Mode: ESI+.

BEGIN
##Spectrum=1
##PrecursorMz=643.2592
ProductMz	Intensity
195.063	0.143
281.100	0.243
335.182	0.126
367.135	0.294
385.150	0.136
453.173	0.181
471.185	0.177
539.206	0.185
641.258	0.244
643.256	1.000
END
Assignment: The ion is C28H44NaO15+. Eluted at 5.7 min.

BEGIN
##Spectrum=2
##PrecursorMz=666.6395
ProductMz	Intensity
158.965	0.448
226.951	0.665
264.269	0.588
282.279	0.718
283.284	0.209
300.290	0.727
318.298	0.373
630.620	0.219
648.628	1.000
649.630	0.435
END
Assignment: Probably Cer 42:1;O3, C42H83NO4, as [M+H]+. This scan alone may not settle the call. Eluted at 11.0 min.
Fragment ions: 264.269 C18H34N+; 282.279 C18H36NO+; 300.290 C18H38NO2+; 648.628 C42H82NO3+ (H2O lost)

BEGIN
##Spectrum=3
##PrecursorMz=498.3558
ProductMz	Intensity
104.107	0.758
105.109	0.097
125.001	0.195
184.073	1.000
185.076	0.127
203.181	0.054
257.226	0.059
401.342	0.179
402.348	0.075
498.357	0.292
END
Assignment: Tentatively 1-O-(1-hydroxyhexadecyl)-glycero-3-phosphocholine, CCCCCCCCCCCCCCCC(O)OCC(O)COP(=O)([O-])OCC[N+](C)(C)C or a related isomer (C24H52NO7P, [M+H]+). Class: Glycerophospholipids. Eluted at 6.2 min.
Structure candidates for C24H52NO7P [M+H]+, most likely first: 1-O-(1-hydroxyhexadecyl)-glycero-3-phosphocholine, CCCCCCCCCCCCCCCC(O)OCC(O)COP(=O)([O-])OCC[N+](C)(C)C: 0.52; CCCCCCCCCCCCCCCCOOCC(O)COP(=O)([O-])OCC[N+](C)(C)C: 0.04; something else: 0.44
Fragment ions: 104.107 C5H14NO+; 184.073 C5H15NO4P+; 257.226 C19H29+; 498.357 C24H53NO7P+ precursor

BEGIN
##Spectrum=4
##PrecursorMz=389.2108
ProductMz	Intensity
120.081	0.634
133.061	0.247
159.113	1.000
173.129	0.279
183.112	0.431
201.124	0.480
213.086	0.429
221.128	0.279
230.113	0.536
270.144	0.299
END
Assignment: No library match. No formula scored well. By mass alone: 173.129 C8H17N2O2+, 159.113 C7H15N2O2+, 120.081 C8H10N+. Eluted at 4.1 min.

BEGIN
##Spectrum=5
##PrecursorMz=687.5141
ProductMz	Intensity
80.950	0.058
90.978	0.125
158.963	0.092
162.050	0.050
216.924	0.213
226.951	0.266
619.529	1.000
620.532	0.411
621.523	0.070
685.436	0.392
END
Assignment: Likely inorganic or metal-containing ion. Eluted at 11.3 min.

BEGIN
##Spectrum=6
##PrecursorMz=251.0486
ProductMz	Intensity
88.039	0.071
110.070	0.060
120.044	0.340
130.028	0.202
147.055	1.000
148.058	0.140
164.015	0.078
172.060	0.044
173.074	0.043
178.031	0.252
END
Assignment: Ion C11H11N2O3S+, likely [M+H]+ of C11H10N2O3S; structure open. Eluted at 3.6 min.
Structure candidates for C11H10N2O3S [M+H]+, most likely first: O=C(O)C1CSC2(N1)C(=O)Nc1ccccc12: 0.19; O=C(O)C1CSC2Nc3ccccc3C(=O)N21 (in silico): 0.08; something else: 0.73
Fragment ions: 88.039 C3H6NO2+ (C8H5NOS lost); 120.044 C7H6NO+ (C4H5NO2S lost); 147.055 C8H7N2O+ (C3H4O2S lost)

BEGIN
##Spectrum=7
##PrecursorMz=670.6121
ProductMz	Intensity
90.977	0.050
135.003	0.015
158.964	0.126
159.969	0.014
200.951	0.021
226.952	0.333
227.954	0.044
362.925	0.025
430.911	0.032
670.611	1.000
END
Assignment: The ion is C42H81NNaO3+. This ion alone may not settle the call. Eluted at 12.2 min.

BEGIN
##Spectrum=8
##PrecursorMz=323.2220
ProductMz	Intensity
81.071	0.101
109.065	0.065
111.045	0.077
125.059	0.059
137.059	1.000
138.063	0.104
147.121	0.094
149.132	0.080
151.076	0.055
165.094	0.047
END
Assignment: Ion C19H31O4+, likely [M+H]+ of C19H30O4; structure open. Eluted at 6.2 min.
Fragment ions: 109.065 C7H9O+; 111.045 C6H7O2+; 125.059 C7H9O2+ (C12H22O2 lost); 137.059 C8H9O2+ (C11H22O2 lost); 149.132 C11H17+ (C8H14O4 lost); 151.076 C9H11O2+ (C10H20O2 lost)

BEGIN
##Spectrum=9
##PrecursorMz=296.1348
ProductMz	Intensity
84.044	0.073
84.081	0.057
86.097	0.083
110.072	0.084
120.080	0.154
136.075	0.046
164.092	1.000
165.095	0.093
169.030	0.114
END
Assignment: Tentatively N6,N6-Dimethyladenosine, CN(C)c1ncnc2c1ncn2C1OC(CO)C(O)C1O (C12H17N5O4, [M+H]+). Class: Purine nucleosides. Eluted at 3.3 min.
Structure candidates for C12H17N5O4 [M+H]+, most likely first: N6,N6-Dimethyladenosine, CN(C)c1ncnc2c1ncn2C1OC(CO)C(O)C1O: 0.55; something else: 0.45
Fragment ions: 84.044 C4H6NO+; 84.081 C5H10N+; 86.097 C5H12N+; 110.072 C5H8N3+ (C7H10N2O4 lost); 120.080 C8H10N+ (C4H8N4O4 lost); 136.075 C8H10NO+ (C4H8N4O3 lost)

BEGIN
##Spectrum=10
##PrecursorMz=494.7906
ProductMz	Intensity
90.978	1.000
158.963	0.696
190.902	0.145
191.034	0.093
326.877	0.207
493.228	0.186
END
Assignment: Likely inorganic or metal-containing ion. Eluted at 10.8 min.

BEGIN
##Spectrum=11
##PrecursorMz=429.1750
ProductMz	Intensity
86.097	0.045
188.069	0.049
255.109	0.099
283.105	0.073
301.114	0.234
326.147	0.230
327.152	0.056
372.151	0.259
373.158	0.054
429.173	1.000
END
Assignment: Ion C19H26N4NaO6+, likely [M+Na]+ of C19H26N4O6; structure open. Class: Polypeptides. Eluted at 3.9 min.
Structure candidates for C19H26N4O6 [M+Na]+, most likely first: CC(=O)NC(C)C(=O)NC(Cc1ccccc1)C(=O)NC(C)C(=O)NCC(=O)O (in silico): 0.16; something else: 0.84
Fragment ions: 86.097 C5H12N+; 188.069 C9H8N4O+•; 255.109 C10H15N4O4+ (C9H11NaO2 lost); 301.114 C11H17N4O6+ (C8H9Na lost); 326.147 C16H21N3NaO3+ (C3H5NO3 lost); 429.173 C19H26N4NaO6+ precursor

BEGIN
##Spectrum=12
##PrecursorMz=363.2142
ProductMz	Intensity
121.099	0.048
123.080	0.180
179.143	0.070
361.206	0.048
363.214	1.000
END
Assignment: Ion formula probably C19H32NaO5+. This scan alone may not settle the call. Eluted at 6.2 min.
Fragment ions: 123.080 C8H11O+; 179.143 C12H19O+ (C7H13NaO4 lost); 363.214 C19H32NaO5+ precursor

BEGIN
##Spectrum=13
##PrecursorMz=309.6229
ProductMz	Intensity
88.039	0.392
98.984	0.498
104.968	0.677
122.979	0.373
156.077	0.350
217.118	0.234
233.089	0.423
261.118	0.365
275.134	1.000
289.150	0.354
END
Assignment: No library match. No formula scored well. Eluted at 4.9 min.

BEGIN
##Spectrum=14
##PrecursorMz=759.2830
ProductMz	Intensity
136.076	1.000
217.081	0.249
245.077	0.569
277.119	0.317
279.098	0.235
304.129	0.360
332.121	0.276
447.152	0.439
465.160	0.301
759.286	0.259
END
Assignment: Ion formula probably C34H43N6O14+. Eluted at 3.9 min.
Fragment ions: 136.076 C8H10NO+; 217.081 C6H11N5O4+•; 245.077 C9H13N2O6+; 304.129 C15H18N3O4+; 332.121 C13H20N2O8+•; 759.286 C34H43N6O14+ precursor

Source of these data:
Organism or sample type: Kyphosus vaigiensis
Acquired on: maXis
Study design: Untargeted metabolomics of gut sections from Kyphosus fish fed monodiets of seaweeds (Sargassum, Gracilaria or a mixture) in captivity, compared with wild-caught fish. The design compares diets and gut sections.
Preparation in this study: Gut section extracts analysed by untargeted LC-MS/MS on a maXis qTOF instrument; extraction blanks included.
Setting: farmed
Treatment: Gracilaria diet
Material: gut (foregut or midgut)
Study: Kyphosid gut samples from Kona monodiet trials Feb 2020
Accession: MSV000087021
